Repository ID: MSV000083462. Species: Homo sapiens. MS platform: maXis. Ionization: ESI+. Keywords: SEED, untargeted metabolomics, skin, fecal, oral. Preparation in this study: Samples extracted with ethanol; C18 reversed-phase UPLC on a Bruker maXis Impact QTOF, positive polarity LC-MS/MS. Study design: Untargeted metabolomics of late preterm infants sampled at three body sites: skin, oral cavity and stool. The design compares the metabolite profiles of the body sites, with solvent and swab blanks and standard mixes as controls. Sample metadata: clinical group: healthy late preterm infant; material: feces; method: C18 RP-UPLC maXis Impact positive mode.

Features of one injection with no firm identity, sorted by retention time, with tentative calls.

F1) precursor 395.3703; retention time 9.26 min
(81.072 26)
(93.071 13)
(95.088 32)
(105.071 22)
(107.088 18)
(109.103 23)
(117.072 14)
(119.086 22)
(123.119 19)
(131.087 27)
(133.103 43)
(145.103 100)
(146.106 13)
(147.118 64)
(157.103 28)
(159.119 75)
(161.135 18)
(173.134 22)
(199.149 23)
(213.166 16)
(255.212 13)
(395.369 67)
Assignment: By mass alone: 173.134 C13H17+, 147.118 C11H15+, 133.103 C10H13+, 119.086 C9H11+, 105.071 C8H9+.

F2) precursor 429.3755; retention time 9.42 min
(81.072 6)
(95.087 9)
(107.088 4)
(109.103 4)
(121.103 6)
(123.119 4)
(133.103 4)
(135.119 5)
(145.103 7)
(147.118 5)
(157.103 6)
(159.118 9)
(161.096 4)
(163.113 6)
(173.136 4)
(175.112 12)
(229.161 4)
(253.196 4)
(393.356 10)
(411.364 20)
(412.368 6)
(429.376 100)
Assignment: Ion formula C29H49O2+; adduct and structure open. This scan alone may not settle the call.

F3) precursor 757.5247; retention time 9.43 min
(99.083 1)
(117.093 4)
(157.106 3)
(175.135 3)
(184.075 5) (C12H10NO+)
(186.125 2) (C11H17NNa+)
(233.177 2)
(313.203 1)
(331.210 1)
(389.255 4)
(390.260 1)
(447.296 4) (C20H45N2NaO5P+)
(448.299 1)
(505.339 4)
(506.344 1)
(563.382 4)
(564.381 1)
(621.421 3)
(622.425 1)
(679.465 3)
(737.507 2)
(757.526 100) (precursor)
Assignment: Best ion formula, uncertain: C42H75N2NaO6P+. Another ion of the same compound would help confirm this.

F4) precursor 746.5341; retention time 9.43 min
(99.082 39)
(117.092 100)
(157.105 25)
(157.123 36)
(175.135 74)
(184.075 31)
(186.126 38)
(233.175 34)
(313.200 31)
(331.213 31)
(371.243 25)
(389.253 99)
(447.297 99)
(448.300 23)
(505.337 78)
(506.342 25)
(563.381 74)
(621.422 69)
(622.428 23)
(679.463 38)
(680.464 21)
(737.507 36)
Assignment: By mass alone: 117.092 C6H13O2+.

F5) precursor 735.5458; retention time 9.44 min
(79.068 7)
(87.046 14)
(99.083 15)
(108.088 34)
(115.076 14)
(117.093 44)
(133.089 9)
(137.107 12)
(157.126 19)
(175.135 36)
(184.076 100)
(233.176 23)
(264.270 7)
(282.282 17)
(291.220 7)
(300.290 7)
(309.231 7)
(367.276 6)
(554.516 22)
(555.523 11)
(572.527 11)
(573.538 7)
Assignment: Best ion formula, uncertain: C42H76N2O6P+. This scan alone may not settle the call.

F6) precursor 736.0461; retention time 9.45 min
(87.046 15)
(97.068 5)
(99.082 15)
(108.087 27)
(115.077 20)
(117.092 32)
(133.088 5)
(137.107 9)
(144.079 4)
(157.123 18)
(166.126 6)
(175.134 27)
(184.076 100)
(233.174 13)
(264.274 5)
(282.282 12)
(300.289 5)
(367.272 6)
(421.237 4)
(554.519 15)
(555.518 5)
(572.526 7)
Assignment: By mass alone: 157.123 C9H17O2+, 117.092 C6H13O2+, 115.077 C6H11O2+, 99.082 C6H11O+.

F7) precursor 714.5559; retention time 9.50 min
(115.077 7)
(117.094 7)
(137.110 6)
(175.134 8) (C9H19O3+)
(184.075 18) (C12H10NO+)
(233.176 5) (C12H25O4+)
(233.228 5) (C17H29+)
(250.257 9)
(262.256 100) (C18H32N+)
(263.259 20)
(272.262 8)
(280.265 16) (C18H34NO+)
(409.275 7)
(447.298 6) (C23H43O8+)
(504.483 5) (C33H62NO2+)
(505.335 7) (C26H49O9+)
(516.481 15) (C34H62NO2+)
(518.495 6) (C34H64NO2+)
(534.491 13) (C34H64NO3+)
(563.377 5)
(621.419 7)
(696.544 5) (C40H74NO8+)
Assignment: Tentatively the lipid HexCer 34:2;O3 (C40H75NO9, [M+H]+).

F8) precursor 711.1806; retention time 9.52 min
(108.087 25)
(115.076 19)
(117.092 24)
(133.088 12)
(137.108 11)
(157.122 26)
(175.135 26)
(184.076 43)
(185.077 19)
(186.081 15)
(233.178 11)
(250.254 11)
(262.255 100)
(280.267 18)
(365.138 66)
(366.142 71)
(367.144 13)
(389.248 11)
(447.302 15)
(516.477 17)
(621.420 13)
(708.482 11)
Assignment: By mass alone: 137.108 C8H13N2+.

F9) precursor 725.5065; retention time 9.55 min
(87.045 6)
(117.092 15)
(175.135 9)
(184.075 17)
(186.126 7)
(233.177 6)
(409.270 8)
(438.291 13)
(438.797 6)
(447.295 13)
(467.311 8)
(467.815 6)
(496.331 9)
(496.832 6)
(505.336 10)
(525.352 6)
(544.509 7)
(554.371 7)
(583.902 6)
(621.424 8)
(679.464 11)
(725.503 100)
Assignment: Neutral losses: C2H6O to 679.464. By mass alone: 117.092 C6H13O2+, 87.045 C4H7O2+.

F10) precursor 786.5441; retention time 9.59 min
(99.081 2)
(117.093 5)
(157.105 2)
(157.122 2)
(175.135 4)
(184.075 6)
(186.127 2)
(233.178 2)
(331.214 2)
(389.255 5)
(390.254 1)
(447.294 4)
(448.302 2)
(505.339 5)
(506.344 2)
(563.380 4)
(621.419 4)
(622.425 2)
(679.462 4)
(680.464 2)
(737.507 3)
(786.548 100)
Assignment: Best ion formula, uncertain: C44H78NNaO7P+. Another ion of the same compound would help confirm this.

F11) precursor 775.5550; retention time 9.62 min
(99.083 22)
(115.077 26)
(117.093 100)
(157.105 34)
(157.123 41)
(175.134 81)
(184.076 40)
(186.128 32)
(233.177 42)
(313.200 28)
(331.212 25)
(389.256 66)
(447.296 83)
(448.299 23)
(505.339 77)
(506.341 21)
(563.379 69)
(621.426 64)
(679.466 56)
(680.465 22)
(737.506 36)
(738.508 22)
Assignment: By mass alone: 157.123 C9H17O2+, 115.077 C6H11O2+.

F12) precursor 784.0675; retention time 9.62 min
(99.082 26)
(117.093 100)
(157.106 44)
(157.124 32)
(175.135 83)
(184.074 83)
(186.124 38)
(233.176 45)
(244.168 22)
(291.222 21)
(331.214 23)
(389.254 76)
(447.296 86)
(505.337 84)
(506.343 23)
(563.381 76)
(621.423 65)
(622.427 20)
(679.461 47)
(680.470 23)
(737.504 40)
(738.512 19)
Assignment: By mass alone: 157.124 C9H17O2+, 117.093 C6H13O2+.

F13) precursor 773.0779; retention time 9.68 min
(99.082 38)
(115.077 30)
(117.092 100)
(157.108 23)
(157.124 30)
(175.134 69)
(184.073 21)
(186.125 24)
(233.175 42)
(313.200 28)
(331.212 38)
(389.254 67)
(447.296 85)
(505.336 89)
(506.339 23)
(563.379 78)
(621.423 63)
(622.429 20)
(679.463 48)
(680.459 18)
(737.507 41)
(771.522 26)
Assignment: By mass alone: 157.124 C9H17O2+, 117.092 C6H13O2+, 115.077 C6H11O2+.

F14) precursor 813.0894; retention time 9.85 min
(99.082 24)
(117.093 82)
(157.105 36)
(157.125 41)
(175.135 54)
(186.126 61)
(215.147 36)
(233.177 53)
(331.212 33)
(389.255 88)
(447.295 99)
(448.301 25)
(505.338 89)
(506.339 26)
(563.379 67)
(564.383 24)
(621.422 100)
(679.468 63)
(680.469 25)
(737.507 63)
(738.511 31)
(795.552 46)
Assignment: By mass alone: 117.093 C6H13O2+, 99.082 C6H11O+.

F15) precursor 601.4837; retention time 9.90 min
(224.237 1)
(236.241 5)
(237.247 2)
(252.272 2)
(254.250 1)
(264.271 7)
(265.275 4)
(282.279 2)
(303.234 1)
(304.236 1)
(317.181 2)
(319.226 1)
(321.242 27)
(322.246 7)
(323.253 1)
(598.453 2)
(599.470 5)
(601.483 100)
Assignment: Best ion formula, uncertain: C36H66NaO5+. This scan alone may not settle the call.

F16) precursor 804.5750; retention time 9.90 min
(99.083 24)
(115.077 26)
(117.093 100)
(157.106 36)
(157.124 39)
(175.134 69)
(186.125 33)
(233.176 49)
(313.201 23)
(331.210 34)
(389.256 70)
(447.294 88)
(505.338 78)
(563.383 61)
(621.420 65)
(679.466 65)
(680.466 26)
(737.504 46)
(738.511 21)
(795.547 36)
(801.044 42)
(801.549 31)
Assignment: By mass alone: 157.124 C9H17O2+.

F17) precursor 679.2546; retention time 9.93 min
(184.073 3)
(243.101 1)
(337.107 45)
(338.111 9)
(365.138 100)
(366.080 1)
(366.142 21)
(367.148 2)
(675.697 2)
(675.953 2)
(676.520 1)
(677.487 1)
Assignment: Formula candidates: C40H39O10+ (score 0.17, explains 83%); C33H43O15+ (score 0.12, explains 86%).

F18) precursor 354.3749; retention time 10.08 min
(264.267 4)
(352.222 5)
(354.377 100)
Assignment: Ion formula C23H48NO+; adduct and structure open. This scan alone may not settle the call.

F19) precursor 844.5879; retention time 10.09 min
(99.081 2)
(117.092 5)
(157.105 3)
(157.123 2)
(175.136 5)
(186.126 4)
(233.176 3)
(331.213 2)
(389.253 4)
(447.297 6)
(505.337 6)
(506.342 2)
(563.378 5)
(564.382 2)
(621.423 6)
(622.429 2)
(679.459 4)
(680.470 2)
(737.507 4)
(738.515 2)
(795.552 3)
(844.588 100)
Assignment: By mass alone: 117.092 C6H13O2+, 99.081 C6H11O+.

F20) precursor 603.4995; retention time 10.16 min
(149.060 1) (C9H9O2+)
(262.255 12)
(263.251 2)
(264.268 1)
(280.265 2)
(303.227 1)
(317.173 6)
(318.170 1)
(319.190 1)
(319.226 1)
(321.240 10) (C18H34NaO3+)
(322.244 4)
(323.258 16)
(324.260 4)
(340.359 1)
(411.327 1)
(411.366 3)
(412.367 7)
(413.369 2)
(600.472 2)
(601.486 6)
(603.499 100) (precursor)
Assignment: Best ion formula, uncertain: C36H68NaO5+. Another ion of the same compound would help confirm this.

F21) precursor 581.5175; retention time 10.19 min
(83.088 23)
(95.087 19)
(97.102 39) (C7H13+)
(109.103 26) (C8H13+)
(111.119 28)
(133.102 23) (C10H13+)
(135.118 25) (C10H15+)
(147.119 25)
(149.134 28)
(151.113 22) (C10H15O+)
(161.133 21) (C12H17+)
(163.150 28) (C12H19+)
(165.129 22) (C11H17O+)
(167.143 21) (C11H19O+)
(175.150 19) (C13H19+)
(179.145 25) (C12H19O+)
(189.166 22) (C14H21+)
(245.228 76) (C18H29+)
(263.238 100) (C18H31O+)
(264.241 19)
(265.253 31) (C18H33O+)
(283.265 23) (C18H35O2+)
Assignment: Best ion formula, uncertain: C36H69O5+.

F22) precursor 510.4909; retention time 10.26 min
(224.239 12) (C15H30N+)
(225.243 1)
(236.239 100) (C16H30N+)
(237.242 17)
(238.245 1)
(252.269 4)
(254.249 16) (C16H32NO+)
(255.253 4)
(256.263 1)
(264.271 34) (C18H34N+)
(265.274 7)
(282.281 5) (C18H36NO+)
(283.284 1)
(474.472 1)
(492.479 3)
(493.486 1)
Assignment: Tentatively the lipid Cer 32:1;O2 (C32H63NO3, [M+H]+).
